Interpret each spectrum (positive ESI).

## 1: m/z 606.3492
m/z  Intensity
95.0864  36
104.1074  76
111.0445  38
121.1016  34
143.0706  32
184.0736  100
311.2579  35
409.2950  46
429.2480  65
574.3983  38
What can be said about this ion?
Low-mass fragments fit 143.0706 C7H11O3+, 121.1016 C9H13+, 111.0445 C6H7O2+, 104.1074 C5H14NO+, 95.0864 C7H11+. Often a marker: 104.1074 (choline); isomers are possible. No formula scored well. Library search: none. Retention 628 s.

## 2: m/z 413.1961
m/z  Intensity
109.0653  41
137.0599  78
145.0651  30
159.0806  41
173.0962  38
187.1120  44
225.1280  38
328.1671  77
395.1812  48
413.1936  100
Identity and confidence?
Low-mass fragments fit 159.0806 C11H11O+, 109.0653 C7H9O+. No formula scored well. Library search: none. Retention 557 s.

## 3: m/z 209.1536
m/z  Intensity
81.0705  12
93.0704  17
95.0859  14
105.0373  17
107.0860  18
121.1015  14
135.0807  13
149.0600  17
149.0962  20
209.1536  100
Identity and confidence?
Ion C13H21O2+, likely [M+H]+ of C13H20O2; structure open. Confidence 0.78. Retention 548 s.
Candidates for C13H20O2 [M+H]+, with the chance of each: 12% CC(=O)C=CC12OC1(C)CCCC2(C)C | 6% CC1=CC(=O)CC(C)(C)C1C=CC(C)O | 82% not listed
Fragment ions: 209.1536: C13H21O2+ (precursor) | 149.0962: C10H13O+ (C3H8O lost) | 135.0807: C9H11O+ (C4H10O lost) | 121.1015: C9H13+ (C4H8O2 lost) | 107.0860: C8H11+ (C5H10O2 lost) | 95.0859: C7H11+ (C6H10O2 lost) | 93.0704: C7H9+ (C6H12O2 lost) | 81.0705: C6H9+ (C7H12O2 lost)

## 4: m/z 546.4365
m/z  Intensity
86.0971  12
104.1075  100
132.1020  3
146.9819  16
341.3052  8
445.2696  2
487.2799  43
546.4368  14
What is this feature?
Low-mass fragments fit 104.1075 C5H14NO+, 86.0971 C5H12N+. Often a marker: 104.1075 (choline); isomers are possible. No formula scored well. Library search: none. Retention 783 s.

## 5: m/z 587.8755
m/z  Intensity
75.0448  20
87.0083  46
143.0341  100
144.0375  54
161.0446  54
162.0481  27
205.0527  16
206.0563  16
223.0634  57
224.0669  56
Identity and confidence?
Low-mass fragments fit 87.0083 C3H3O3+, 75.0448 C3H7O2+. No formula scored well. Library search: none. Retention 459 s.

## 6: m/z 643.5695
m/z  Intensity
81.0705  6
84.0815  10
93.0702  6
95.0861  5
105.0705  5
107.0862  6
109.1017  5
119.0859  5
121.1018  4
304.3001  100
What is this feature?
Low-mass fragments fit 107.0862 C8H11+, 105.0705 C8H9+, 95.0861 C7H11+, 93.0702 C7H9+, 84.0815 C5H10N+, 81.0705 C6H9+. No formula scored well. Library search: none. Retention 590 s.

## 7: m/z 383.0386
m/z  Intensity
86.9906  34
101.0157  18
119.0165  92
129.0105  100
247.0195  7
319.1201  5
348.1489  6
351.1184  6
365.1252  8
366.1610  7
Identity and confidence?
Best ion formula, uncertain: C17H17Cl2N2O2S+. Confidence 0.57. Retention 234 s.
Fragment ions: 129.0105: C6H6ClO+ | 119.0165: C4H7O2S+ | 101.0157: C5H6Cl+ | 86.9906: C3H3OS+

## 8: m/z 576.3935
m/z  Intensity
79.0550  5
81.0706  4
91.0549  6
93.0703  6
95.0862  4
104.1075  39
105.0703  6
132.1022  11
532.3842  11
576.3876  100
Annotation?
Low-mass fragments fit 132.1022 C6H14NO2+, 105.0703 C8H9+, 104.1075 C5H14NO+, 95.0862 C7H11+, 93.0703 C7H9+, 91.0549 C7H7+, 81.0706 C6H9+, 79.0550 C6H7+. Often a marker: 104.1075 (choline), 91.0549 (benzyl or tropylium); isomers are possible. No formula scored well. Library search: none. Retention 617 s.

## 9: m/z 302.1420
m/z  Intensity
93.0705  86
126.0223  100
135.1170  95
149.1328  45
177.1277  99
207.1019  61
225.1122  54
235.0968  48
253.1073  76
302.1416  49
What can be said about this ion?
Tentative formulas, best first: C14H24NO4S+, score 0.68. Top candidate: [M+H]+ of C14H23NO4S. Assuming C14H24NO4S+: fragment formulas: 225.1122 C12H17O4+, 207.1019 C12H15O3+, 177.1277 C12H17O+, 149.1328 C11H17+, 135.1170 C10H15+, 126.0223 C2H8NO3S+, 93.0705 C7H9+. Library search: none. Retention 418 s.

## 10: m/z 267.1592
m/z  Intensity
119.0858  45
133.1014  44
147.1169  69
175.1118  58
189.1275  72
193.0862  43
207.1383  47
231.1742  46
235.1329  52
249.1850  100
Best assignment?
The ion is C15H23O4+. Confidence 0.99. Retention 579 s.
Fragment ions: 235.1329: C14H19O3+ (CH4O lost) | 207.1383: C13H19O2+ (C2H4O2 lost) | 193.0862: C11H13O3+ (C4H10O lost) | 189.1275: C13H17O+ (C2H6O3 lost) | 175.1118: C12H15O+ (C3H8O3 lost) | 147.1169: C11H15+ (C4H8O4 lost) | 133.1014: C10H13+ (C5H10O4 lost) | 119.0858: C9H11+ (C6H12O4 lost)

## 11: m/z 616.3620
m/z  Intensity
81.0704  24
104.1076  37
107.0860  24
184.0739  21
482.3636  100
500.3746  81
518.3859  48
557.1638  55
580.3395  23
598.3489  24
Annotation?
Precursor loses H3PO4 to 518.3859. Low-mass fragments fit 107.0860 C8H11+, 104.1076 C5H14NO+, 81.0704 C6H9+. Often a marker: 104.1076 (choline); isomers are possible. No formula scored well. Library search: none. Retention 571 s.

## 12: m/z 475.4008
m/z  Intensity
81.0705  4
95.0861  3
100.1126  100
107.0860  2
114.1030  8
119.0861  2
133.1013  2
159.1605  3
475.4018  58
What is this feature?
Low-mass fragments fit 114.1030 C5H12N3+, 100.1126 C6H14N+. Tentative formulas, best first: C28H51N4O2+, score 0.41. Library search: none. Retention 457 s.

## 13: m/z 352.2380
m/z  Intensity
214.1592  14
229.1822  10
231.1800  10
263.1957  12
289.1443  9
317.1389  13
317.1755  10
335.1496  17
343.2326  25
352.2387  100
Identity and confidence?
No formula scored well. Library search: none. Retention 429 s.

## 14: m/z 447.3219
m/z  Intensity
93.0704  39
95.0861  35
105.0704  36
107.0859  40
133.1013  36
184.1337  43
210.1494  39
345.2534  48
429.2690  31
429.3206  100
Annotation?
Low-mass fragments fit 133.1013 C10H13+, 107.0859 C8H11+, 105.0704 C8H9+, 95.0861 C7H11+, 93.0704 C7H9+. No formula scored well. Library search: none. Retention 416 s.

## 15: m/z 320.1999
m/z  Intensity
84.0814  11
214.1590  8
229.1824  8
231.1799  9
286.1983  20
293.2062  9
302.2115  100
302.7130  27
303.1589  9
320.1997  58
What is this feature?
Low-mass fragments fit 84.0814 C5H10N+. No formula scored well. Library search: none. Retention 473 s.

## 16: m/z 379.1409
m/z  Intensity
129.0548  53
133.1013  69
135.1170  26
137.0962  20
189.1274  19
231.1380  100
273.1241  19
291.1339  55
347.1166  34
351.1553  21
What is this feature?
Precursor loses CH4O to 347.1166. Low-mass fragments fit 137.0962 C9H13O+, 135.1170 C10H15+, 133.1013 C10H13+, 129.0548 C6H9O3+. No formula scored well. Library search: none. Retention 355 s.

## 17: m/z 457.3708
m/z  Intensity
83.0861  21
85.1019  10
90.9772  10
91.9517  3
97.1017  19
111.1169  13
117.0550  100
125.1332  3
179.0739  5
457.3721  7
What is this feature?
Low-mass fragments fit 117.0550 C5H9O3+, 111.1169 C8H15+, 97.1017 C7H13+, 85.1019 C6H13+, 83.0861 C6H11+. Tentative formulas, best first: C27H53O3S+, score 0.47. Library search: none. Retention 783 s.

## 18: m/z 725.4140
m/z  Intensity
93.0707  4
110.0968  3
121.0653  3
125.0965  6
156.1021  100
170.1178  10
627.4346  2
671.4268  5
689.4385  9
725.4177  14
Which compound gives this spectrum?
Low-mass fragments fit 170.1178 C9H16NO2+, 156.1021 C8H14NO2+, 125.0965 C8H13O+. No formula scored well. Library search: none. Retention 524 s.

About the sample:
Source given for the study: environmental samples
MS platform: Q Exactive
Preparation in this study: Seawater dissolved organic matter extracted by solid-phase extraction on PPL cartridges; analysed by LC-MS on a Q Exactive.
Material: seawater dissolved organic matter
Setting: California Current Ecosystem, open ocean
Extract: solid-phase extraction, PPL cartridge
Project: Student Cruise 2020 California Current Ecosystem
